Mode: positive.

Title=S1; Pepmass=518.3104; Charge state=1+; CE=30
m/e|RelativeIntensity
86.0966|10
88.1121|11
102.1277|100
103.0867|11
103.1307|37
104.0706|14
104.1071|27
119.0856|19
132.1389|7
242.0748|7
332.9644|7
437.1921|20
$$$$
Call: By mass alone: 119.0856 C9H11+, 104.1071 C5H14NO+, 104.0706 C4H10NO2+, 103.0867 C4H11N2O+, 102.1277 C6H16N+, 88.1121 C5H14N+, 86.0966 C5H12N+. No formula scored well. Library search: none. Observed at 1.2 min.

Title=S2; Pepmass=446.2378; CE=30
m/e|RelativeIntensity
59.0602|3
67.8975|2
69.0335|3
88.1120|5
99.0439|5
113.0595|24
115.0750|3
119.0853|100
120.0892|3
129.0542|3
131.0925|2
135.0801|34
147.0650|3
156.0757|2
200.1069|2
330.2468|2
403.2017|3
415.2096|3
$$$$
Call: By mass alone: 135.0801 C9H11O+, 119.0853 C9H11+, 113.0595 C6H9O2+. No formula scored well. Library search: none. The spectrum may be mixed. Observed at 1.2 min.

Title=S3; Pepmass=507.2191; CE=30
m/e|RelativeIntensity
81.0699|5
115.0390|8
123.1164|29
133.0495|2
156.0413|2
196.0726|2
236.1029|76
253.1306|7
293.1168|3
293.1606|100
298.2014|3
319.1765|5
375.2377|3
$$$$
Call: By mass alone: 123.1164 C9H15+, 115.0390 C5H7O3+. No formula scored well. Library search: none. Observed at 1.2 min.

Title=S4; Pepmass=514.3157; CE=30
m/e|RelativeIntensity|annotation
100.1118|100|C6H14N+
102.0911|22|C5H12NO+
102.1279|5|C6H16N+
119.0854|25|C9H11+
123.1167|11|C9H15+
135.0800|5|C9H11O+
171.2193|3|
216.1235|13|C10H18NO4+
250.7281|3|
264.0760|3|
284.1858|4|
289.9345|3|
300.1829|7|
346.1440|3|
360.1651|6|
406.7471|4|
503.6052|3|
514.3151|4|C30H44NO6+ precursor
$$$$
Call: Tentative composition C30H44NO6+. This scan alone may not settle the call. Observed at 1.2 min.

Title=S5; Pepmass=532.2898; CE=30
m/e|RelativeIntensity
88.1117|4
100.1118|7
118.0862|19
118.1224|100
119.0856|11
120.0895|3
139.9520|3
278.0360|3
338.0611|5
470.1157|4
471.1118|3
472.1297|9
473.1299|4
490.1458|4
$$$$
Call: By mass alone: 119.0856 C9H11+, 118.1224 C6H16NO+, 118.0862 C5H12NO2+, 100.1118 C6H14N+. Candidate ion formulas, none certain: C29H42NO8+ (59% of fragment height). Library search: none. Observed at 1.2 min.

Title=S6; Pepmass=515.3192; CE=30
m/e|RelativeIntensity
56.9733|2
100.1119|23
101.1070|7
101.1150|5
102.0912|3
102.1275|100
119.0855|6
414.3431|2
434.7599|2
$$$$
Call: Tentative composition C30H44NO6+. The selected precursor is its M+1 isotope peak. Observed at 1.2 min.

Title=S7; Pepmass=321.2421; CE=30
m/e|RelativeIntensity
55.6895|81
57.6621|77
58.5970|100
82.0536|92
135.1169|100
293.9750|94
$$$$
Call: Tentative composition C20H33O3+. Much of the strong signal is not assigned to this ion. Observed at 1.2 min.

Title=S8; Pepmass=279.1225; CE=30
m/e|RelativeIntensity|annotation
69.0337|34|C4H5O+
83.0494|35|C5H7O+ loss of C10H12O4
109.1013|39|C8H13+ loss of C7H6O5
149.0237|100|C8H5O3+ loss of C7H14O2
149.1331|37|C11H17+ loss of C4H2O5
168.1545|30|
173.8914|39|
223.0757|34|
$$$$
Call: Tentative composition C15H19O5+. Observed at 1.2 min.
Structure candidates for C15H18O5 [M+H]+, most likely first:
  CC(CC(=O)O)CC(=O)c1ccc2c(c1)OCCCO2 0.10
  something else 0.90

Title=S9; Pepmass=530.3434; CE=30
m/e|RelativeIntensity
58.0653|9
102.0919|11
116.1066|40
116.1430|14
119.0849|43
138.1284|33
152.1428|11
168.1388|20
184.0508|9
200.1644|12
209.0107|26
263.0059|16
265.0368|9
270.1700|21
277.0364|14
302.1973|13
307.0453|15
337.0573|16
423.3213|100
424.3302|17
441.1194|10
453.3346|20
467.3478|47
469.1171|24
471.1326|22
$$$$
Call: By mass alone: 152.1428 C10H18N+, 119.0849 C9H11+, 116.1430 C7H18N+, 116.1066 C6H14NO+, 58.0653 C3H8N+. No formula scored well. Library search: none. Observed at 1.2 min.

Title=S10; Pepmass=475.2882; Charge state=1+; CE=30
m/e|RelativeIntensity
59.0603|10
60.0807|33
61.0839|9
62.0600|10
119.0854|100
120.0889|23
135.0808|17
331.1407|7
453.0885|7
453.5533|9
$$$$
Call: By mass alone: 119.0854 C9H11+, 62.0600 C2H8NO+, 60.0807 C3H10N+, 59.0603 C2H7N2+. No formula scored well. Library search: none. Observed at 1.2 min.

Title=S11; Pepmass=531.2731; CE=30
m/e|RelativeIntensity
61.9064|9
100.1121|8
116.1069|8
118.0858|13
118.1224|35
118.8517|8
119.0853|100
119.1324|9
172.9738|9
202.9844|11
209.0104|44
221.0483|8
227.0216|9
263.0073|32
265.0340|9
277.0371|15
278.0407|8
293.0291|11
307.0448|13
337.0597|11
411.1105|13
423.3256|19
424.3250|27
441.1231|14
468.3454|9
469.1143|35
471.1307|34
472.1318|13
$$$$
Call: By mass alone: 119.0853 C9H11+, 118.1224 C6H16NO+, 118.0858 C5H12NO2+, 116.1069 C6H14NO+, 100.1121 C6H14N+. No formula scored well. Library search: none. The spectrum may be mixed. Observed at 1.2 min.

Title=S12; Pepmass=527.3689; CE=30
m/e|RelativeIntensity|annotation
102.0911|100|C5H12NO+
103.0953|6|
113.1073|15|C6H13N2+
123.1169|20|C9H15+
144.1022|14|C7H14NO2+
202.1076|16|C9H16NO4+
350.6556|6|
376.2695|14|C19H38NO6+ loss of C9H13NO
376.7679|7|
385.2626|7|
392.8510|6|
492.1810|6|
527.3651|42|C28H51N2O7+ precursor
$$$$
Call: Tentative composition C28H51N2O7+. Observed at 1.2 min.

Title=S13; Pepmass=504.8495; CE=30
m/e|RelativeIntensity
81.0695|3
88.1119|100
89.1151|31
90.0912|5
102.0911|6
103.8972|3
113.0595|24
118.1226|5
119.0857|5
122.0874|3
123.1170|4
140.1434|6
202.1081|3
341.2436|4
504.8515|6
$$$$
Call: By mass alone: 140.1434 C9H18N+, 118.1226 C6H16NO+, 113.0595 C6H9O2+, 102.0911 C5H12NO+, 88.1119 C5H14N+. No formula scored well. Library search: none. The spectrum may be mixed. Observed at 1.2 min.

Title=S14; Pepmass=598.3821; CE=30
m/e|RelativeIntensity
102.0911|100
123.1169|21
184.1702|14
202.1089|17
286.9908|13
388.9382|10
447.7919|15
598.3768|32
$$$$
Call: By mass alone: 123.1169 C9H15+, 102.0911 C5H12NO+. No formula scored well. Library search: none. Observed at 1.2 min.

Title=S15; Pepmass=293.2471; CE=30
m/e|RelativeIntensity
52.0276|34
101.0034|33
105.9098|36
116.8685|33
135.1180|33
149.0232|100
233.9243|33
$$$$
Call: Composition C19H33O2+; not identified further. This scan alone may not settle the call. Much of the strong signal is not assigned to this ion. Observed at 1.2 min.

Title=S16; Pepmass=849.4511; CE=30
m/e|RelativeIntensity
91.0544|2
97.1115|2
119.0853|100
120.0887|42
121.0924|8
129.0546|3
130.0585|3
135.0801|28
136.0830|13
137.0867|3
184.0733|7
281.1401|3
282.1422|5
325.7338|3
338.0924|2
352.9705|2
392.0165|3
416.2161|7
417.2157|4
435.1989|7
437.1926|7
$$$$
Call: By mass alone: 135.0801 C9H11O+, 119.0853 C9H11+. No formula scored well. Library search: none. Observed at 1.2 min.

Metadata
Organism or sample type: Caenorhabditis elegans
MS platform: Thermo Orbitrap ID-X Tribrid
Medium: NGM plates with OP50, 51 mM NaCl
Material: whole worms (day 1 adults)
Genotype: osm-8(dr170) mutant
Method: positive mode lipidomics, C18
Time: day 1 adult
This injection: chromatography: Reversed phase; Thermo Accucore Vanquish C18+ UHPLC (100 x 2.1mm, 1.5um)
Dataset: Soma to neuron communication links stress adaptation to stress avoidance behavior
